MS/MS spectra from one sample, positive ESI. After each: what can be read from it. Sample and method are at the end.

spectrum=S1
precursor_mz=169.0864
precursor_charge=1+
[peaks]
109.0651[100%] <C7H9O+>
81.0701[35%] <C6H9+>
123.0807[35%] <C8H11O+>
128.0197[28%]
146.0303[25%]
111.0444[16%] <C6H7O2+>
118.0352[14%]
88.9528[11%]
100.0245[7%]
110.0685[6%]
79.0546[6%] <C6H7+>
146.9819[6%]
123.1172[6%]
84.9600[5%]
110.0090[5%]
86.9561[5%]
109.1015[5%]
82.0737[4%]
136.0463[4%]
169.0865[4%] <C9H13O3+ (precursor)>
124.0843[4%]
153.0736[4%]
151.0357[3%]
128.9716[3%]
107.0856[3%]
151.0750[3%]
70.0655[3%]
100.1122[3%]
Interpretation: C9H13O3+; most likely C9H12O3 as [M+H]+. No structure assigned. RT = 10.7 min.
Chance of each structure for C9H12O3 [M+H]+: 3,5-dimethyl-5-(2-oxopropyl)furan-2-one, CC(=O)CC1(C)C=C(C)C(=O)O1: 0.15; 3-methyl-2-(3-oxobutyl)-2H-furan-5-one, CC(=O)CCC1OC(=O)C=C1C: 0.08; CC(=O)CCC1=C(C)COC1=O (in silico): 0.07; CC(=O)CC1OC(=O)C(C)=C1C (in silico): 0.03; other: 0.67

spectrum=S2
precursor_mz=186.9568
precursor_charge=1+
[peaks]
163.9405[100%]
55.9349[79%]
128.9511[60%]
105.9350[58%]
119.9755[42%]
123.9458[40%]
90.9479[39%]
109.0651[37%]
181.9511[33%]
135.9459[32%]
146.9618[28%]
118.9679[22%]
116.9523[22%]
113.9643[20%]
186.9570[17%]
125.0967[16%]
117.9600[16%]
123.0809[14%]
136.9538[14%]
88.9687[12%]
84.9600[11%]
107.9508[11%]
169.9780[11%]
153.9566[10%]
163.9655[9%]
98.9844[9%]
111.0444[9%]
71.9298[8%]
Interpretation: Reads as inorganic or metal-containing ion. RT = 10.7 min

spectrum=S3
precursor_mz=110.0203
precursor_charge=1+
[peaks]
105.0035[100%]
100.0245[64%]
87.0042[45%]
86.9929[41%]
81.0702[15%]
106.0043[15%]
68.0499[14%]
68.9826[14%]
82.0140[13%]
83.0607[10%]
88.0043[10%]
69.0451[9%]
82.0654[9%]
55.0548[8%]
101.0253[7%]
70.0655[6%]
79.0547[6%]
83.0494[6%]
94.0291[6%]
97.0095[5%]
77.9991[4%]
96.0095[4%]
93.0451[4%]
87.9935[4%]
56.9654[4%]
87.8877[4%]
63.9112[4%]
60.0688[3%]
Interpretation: Reads as magnesium adduct ion (MgC2H4N3O+). RT = 10.8 min

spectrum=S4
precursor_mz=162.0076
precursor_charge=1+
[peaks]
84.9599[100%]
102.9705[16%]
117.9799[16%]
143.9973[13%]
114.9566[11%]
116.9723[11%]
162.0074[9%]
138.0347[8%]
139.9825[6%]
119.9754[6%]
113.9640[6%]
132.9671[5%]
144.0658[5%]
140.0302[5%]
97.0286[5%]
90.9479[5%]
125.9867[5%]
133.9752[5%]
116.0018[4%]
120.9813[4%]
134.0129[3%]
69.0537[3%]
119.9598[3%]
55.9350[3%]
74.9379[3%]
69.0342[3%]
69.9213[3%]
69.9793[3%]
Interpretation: Reads as inorganic or metal-containing ion. RT = 10.8 min

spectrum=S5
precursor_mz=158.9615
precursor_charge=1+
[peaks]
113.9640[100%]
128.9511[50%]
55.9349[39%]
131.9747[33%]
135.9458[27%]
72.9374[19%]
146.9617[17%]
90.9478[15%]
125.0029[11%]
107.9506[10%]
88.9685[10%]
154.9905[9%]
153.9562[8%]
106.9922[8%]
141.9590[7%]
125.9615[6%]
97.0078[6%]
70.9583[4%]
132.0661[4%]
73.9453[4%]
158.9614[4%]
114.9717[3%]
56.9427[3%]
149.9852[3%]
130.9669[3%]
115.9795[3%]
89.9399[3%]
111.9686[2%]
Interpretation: Reads as inorganic or metal-containing ion. RT = 10.8 min

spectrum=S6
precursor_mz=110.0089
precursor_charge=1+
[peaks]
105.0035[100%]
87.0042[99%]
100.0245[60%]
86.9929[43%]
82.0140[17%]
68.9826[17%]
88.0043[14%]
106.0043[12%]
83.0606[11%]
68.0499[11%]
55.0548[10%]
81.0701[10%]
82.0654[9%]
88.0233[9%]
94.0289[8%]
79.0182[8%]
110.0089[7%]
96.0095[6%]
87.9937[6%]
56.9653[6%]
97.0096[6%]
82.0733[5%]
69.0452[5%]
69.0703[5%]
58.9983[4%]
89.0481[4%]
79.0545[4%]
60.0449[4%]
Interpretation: Reads as magnesium adduct ion (MgC3H4NO2+). RT = 10.8 min

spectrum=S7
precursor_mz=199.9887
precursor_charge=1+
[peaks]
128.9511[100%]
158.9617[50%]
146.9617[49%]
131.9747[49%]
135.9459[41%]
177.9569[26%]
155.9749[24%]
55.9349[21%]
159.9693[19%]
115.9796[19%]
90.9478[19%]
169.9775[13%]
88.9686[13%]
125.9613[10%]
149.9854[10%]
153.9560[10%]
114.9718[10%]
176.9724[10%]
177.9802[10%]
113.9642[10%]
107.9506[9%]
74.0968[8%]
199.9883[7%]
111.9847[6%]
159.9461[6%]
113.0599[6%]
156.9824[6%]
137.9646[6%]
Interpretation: Reads as inorganic or metal-containing ion. RT = 10.9 min

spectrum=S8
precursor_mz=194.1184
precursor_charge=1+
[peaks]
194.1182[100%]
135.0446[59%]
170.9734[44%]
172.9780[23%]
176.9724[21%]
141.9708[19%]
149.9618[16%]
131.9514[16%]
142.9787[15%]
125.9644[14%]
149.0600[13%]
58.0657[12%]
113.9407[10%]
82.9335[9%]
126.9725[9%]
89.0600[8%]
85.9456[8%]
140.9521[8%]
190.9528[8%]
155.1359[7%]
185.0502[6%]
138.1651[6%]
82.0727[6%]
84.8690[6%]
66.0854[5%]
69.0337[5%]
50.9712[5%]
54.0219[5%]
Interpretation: Ion formula probably C11H16NO2+. This scan alone may not settle the call. RT = 10.9 min

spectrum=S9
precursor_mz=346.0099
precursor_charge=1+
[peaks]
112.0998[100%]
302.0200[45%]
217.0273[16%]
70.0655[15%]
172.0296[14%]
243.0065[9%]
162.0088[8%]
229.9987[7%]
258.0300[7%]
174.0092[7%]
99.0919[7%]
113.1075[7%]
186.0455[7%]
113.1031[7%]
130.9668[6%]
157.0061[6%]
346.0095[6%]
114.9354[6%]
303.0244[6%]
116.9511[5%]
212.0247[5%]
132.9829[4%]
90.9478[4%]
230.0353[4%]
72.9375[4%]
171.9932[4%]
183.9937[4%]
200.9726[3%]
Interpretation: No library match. No formula scored well. Neutral losses: CO2 to 302.0200. Small ions: 113.1075 C6H13N2+, 99.0919 C5H11N2+, 70.0655 C4H8N+. RT = 10.9 min

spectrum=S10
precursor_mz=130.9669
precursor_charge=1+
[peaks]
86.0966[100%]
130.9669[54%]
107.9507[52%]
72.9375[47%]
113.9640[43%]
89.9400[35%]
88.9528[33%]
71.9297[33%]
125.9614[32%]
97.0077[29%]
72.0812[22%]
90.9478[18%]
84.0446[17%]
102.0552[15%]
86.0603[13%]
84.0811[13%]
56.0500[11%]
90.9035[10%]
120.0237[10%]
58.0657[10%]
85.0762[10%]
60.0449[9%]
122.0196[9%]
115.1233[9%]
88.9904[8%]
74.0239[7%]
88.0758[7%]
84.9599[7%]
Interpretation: Reads as iron adduct ion (FeC2H5NO2+). RT = 10.9 min

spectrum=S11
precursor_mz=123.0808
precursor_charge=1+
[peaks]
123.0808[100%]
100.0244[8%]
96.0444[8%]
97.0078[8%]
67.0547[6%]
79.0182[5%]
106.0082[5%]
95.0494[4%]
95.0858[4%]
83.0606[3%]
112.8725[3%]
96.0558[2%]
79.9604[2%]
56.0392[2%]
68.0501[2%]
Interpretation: C8H11O+; most likely C8H10O as [M+H]+. No structure assigned. RT = 11.0 min

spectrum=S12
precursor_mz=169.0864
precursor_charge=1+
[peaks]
109.0651[100%] <C7H9O+>
81.0702[35%] <C6H9+>
146.0302[32%]
128.0197[31%]
123.0809[25%] <C8H11O+>
111.0444[14%] <C6H7O2+>
118.0352[11%]
110.0685[10%]
88.9527[8%]
100.1123[7%]
100.0245[7%]
84.9599[6%]
136.0462[6%]
129.0206[6%]
89.0599[5%] <C4H9O2+>
111.0805[4%] <C7H11O+>
86.9641[4%]
152.0701[4%]
124.0843[4%]
146.9811[4%]
83.0494[4%]
70.0656[4%]
63.9648[4%]
110.0090[4%]
128.9715[3%]
109.0288[3%]
82.0143[3%]
90.9516[3%]
Interpretation: C9H13O3+; most likely C9H12O3 as [M+H]+. No structure assigned. RT = 11.1 min.
Chance of each structure for C9H12O3 [M+H]+: 3,5-dimethyl-5-(2-oxopropyl)furan-2-one, CC(=O)CC1(C)C=C(C)C(=O)O1: 0.16; 3-methyl-2-(3-oxobutyl)-2H-furan-5-one, CC(=O)CCC1OC(=O)C=C1C: 0.08; CC(=O)CCC1=C(C)COC1=O (in silico): 0.07; CC(=O)CC1OC(=O)C(C)=C1C (in silico): 0.03; other: 0.66

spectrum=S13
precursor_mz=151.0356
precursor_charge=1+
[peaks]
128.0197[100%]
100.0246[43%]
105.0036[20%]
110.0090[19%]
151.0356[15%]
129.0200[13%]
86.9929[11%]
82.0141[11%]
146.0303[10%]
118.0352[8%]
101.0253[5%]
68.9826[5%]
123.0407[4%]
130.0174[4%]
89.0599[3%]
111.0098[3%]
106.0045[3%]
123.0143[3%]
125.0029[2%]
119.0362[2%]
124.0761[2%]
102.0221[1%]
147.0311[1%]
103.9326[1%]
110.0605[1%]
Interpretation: Reads as magnesium adduct ion (MgC5H7N2O2+). RT = 11.1 min

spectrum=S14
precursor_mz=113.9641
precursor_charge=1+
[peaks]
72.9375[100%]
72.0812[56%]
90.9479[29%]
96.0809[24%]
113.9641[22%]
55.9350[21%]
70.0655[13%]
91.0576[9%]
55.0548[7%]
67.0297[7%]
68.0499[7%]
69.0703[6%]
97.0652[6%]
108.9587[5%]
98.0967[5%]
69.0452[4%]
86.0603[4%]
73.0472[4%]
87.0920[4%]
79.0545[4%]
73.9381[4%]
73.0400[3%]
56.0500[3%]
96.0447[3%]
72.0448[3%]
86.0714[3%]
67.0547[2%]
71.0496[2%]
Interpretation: Reads as iron adduct ion (FeC2H4NO+). This scan alone may not settle the call. RT = 11.1 min

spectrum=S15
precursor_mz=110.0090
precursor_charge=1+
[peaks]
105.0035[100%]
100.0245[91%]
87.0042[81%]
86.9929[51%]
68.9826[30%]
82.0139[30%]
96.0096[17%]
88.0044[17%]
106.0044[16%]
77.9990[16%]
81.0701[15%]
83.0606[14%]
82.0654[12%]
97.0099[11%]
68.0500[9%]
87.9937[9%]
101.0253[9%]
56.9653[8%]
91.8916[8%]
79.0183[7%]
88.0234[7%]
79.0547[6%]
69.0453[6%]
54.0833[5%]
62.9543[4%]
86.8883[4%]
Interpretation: Reads as magnesium adduct ion (MgC3H4NO2+). RT = 11.2 min

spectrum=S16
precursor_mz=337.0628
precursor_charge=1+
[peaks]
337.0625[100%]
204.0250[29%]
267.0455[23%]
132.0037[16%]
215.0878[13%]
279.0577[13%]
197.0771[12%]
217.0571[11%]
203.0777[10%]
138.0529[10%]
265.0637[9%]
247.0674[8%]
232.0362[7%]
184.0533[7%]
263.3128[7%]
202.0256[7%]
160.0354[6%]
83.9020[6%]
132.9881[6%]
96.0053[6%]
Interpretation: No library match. Tentative formulas, best first: C9H13N4O10+ (73% of fragment height). RT = 11.2 min

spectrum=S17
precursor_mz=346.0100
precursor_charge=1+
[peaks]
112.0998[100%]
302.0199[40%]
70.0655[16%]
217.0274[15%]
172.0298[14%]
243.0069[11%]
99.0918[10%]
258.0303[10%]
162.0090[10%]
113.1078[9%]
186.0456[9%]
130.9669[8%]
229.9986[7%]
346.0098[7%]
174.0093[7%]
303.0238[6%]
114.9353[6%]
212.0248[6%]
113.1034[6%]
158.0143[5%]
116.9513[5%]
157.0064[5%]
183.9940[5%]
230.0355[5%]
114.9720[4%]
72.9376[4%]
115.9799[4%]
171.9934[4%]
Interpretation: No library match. No formula scored well. Neutral losses: CO2 to 302.0199. Small ions: 113.1078 C6H13N2+, 99.0918 C5H11N2+, 70.0655 C4H8N+. Possible markers: 70.0655 (proline immonium). RT = 11.2 min

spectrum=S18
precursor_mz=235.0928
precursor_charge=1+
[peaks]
102.0552[100%] <C4H8NO2+>
160.0607[30%] <C6H10NO4+>
132.0660[27%] <C5H10NO3+>
235.0930[23%] <C8H15N2O6+ (precursor)>
217.0822[19%] <C8H13N2O5+>
189.0877[19%] <C7H13N2O4+>
90.9768[19%]
56.0500[18%] <C3H6N+>
86.0966[18%] <C5H12N+>
113.9641[13%]
126.1281[13%]
213.9237[8%]
183.9128[7%]
97.0649[7%] <C6H9O+>
86.0602[7%] <C4H8NO+>
111.9538[6%]
79.9713[5%]
74.9014[5%]
73.9023[4%]
56.9183[4%]
Interpretation: [M+H]+ of C8H14N2O6, probably Ethylenediaminetriacetic acid, O=C(O)CNCCN(CC(=O)O)CC(=O)O. Class: Carboxylic acids and derivatives. RT = 11.3 min.
Chance of each structure for C8H14N2O6 [M+H]+: Ethylenediaminetriacetic acid, O=C(O)CNCCN(CC(=O)O)CC(=O)O: 0.74; other: 0.26

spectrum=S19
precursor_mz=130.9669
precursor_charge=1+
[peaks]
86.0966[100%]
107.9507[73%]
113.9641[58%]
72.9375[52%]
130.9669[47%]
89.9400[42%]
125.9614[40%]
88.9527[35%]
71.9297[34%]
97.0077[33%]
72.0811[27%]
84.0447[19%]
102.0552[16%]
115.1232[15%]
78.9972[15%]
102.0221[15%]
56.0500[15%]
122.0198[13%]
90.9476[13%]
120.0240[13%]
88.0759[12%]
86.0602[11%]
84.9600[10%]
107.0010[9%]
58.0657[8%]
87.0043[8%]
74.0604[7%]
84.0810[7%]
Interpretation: Reads as iron adduct ion (FeC2H5NO2+). RT = 11.3 min

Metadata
Source: Rattus norvegicus
Instrument: Q Exactive
Sample metadata: sex: male
Title: Nicotine Feeding Response Metabolomics
MassIVE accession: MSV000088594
